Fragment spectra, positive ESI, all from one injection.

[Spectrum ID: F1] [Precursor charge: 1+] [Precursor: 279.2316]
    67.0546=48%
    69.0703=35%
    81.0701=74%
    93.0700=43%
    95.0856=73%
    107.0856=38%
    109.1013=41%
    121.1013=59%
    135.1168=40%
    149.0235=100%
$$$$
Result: Fragment formulas: 95.0856 C7H11+, 81.0701 C6H9+, 67.0546 C5H7+. Ion formula C18H31O2+; adduct and structure open. Class: Fatty Acyls. Possibly formed in the source. tR 5.4 min.

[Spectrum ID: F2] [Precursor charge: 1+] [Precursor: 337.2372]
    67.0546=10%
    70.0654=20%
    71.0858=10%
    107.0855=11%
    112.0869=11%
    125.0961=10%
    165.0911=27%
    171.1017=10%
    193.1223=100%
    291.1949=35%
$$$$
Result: Precursor loses C2H6O to 291.1949. Fragments with one fitting formula: 112.0869 C5H10N3+, 107.0855 C8H11+, 71.0858 C5H11+, 70.0654 C4H8N+, 67.0546 C5H7+. tR 5.5 min.

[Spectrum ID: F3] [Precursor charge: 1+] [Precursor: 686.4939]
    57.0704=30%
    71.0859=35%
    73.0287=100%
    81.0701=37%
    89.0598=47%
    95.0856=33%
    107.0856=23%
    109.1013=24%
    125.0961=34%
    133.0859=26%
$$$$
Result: Fragments with one fitting formula: 109.1013 C8H13+, 107.0856 C8H11+, 95.0856 C7H11+, 89.0598 C4H9O2+, 81.0701 C6H9+, 73.0287 C3H5O2+, 71.0859 C5H11+, 57.0704 C4H9+. tR 5.6 min.

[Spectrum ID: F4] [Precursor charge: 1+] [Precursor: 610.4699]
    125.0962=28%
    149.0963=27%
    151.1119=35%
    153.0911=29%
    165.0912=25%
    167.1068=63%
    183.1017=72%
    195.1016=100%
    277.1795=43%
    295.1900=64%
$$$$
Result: Ion formula probably C35H64NO7+. tR 5.7 min.
Chance of each structure for C35H60O7 [M+NH4]+: CCCCCCCCCCCCC(O)C1CCC(C(O)CCCCC(=O)CC2CCCC(CC3=CC(C)OC3=O)O2)O1 (20%); CCCCCCCCC(O)C1CCC(C2CCC(C(O)CCCCC(=O)CCCCCCCC3=CC(C)OC3=O)O2)O1 (5%); something else (75%)

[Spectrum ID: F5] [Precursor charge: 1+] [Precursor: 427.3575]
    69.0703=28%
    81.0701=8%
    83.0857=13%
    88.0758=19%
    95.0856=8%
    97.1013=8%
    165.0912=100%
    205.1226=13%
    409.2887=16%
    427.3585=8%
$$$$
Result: Fragments: 165.0912 C10H13O2+, 69.0703 C5H9+. Tentatively CC(C)=CCCC(C)=CCCC(C)CCCC1(C)CCc2c(C)c(O)c(C)c(C)c2O1 or a related isomer (C29H46O2, [M+H]+). Class: Prenol lipids. tR 5.7 min.
Chance of each structure for C29H46O2 [M+H]+: CC(C)=CCCC(C)=CCCC(C)CCCC1(C)CCc2c(C)c(O)c(C)c(C)c2O1 (48%); something else (52%)

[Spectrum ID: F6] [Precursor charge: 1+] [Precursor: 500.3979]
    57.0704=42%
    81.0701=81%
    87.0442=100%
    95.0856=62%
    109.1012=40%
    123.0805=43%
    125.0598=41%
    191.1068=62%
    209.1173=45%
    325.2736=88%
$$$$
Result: Fragments with one fitting formula: 125.0598 C7H9O2+, 109.1012 C8H13+, 95.0856 C7H11+, 87.0442 C4H7O2+, 81.0701 C6H9+, 57.0704 C4H9+. tR 5.7 min.

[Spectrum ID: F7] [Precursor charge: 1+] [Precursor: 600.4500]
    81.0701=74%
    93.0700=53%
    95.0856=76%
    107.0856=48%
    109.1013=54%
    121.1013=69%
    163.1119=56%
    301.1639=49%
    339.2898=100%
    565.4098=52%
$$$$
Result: Assigned ions: 339.2898 C21H39O3+, 95.0856 C7H11+, 81.0701 C6H9+. Ion formula probably C33H62NO8+. tR 5.8 min.

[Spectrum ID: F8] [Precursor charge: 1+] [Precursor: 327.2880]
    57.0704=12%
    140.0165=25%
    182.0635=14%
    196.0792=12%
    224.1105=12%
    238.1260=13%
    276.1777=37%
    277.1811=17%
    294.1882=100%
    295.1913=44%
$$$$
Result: Ion formula probably C20H39O3+. A better scan would help confirm this. Much of the strong signal is not assigned to this ion. tR 5.8 min.

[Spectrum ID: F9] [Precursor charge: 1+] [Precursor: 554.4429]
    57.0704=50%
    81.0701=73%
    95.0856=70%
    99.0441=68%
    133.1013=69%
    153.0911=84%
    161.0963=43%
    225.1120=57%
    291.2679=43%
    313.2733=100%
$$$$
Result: Likely formula C32H56O6 ([M+NH4]+, ion C32H60NO6+). A better scan would help confirm this. tR 5.9 min.

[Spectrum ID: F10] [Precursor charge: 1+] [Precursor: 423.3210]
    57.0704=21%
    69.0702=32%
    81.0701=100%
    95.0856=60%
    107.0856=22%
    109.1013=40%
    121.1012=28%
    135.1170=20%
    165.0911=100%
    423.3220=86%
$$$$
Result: Fragments with one fitting formula: 135.1170 C10H15+, 109.1013 C8H13+, 107.0856 C8H11+, 95.0856 C7H11+, 81.0701 C6H9+, 69.0702 C5H9+, 57.0704 C4H9+. tR 6.0 min.

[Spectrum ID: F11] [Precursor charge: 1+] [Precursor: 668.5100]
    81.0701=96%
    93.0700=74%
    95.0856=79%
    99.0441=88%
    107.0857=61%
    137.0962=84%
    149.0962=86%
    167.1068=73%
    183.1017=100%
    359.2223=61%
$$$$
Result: Likely formula C38H66O8 ([M+NH4]+, ion C38H70NO8+). tR 6.0 min.

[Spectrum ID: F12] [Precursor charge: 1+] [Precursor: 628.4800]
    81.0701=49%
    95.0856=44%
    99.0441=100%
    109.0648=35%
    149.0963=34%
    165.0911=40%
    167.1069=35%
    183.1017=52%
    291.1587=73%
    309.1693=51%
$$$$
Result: Ion formula probably C35H66NO8+. tR 6.1 min.

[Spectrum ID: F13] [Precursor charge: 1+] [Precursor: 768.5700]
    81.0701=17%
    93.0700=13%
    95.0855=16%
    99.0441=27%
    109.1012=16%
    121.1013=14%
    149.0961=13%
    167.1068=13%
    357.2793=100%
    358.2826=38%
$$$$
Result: Fragments with one fitting formula: 149.0961 C10H13O+, 109.1012 C8H13+, 99.0441 C5H7O2+, 95.0855 C7H11+, 93.0700 C7H9+, 81.0701 C6H9+. tR 6.1 min.

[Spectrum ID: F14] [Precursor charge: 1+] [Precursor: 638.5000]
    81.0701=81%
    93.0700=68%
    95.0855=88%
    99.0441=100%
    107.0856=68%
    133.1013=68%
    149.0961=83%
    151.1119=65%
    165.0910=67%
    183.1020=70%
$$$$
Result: Ion formula probably C37H68NO7+. Another ion of the same compound would help confirm this. tR 6.2 min.

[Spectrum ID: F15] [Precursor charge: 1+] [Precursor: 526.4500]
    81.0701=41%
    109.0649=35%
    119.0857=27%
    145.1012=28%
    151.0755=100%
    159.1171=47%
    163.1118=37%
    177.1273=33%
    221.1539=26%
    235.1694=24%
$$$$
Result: Fragments with one fitting formula: 159.1171 C12H15+, 145.1012 C11H13+, 119.0857 C9H11+, 109.0649 C7H9O+, 81.0701 C6H9+. tR 6.2 min.

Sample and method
Organism or sample type: Homo sapiens
MS platform: Q Exactive
This injection: method: C18 positive ESI, Q Exactive; material: feces; clinical group: healthy; extract: ethanol-water (9:1)
Title: Amerindians UrbanizationGradient
Keywords: feces, urine, skin, urban
MassIVE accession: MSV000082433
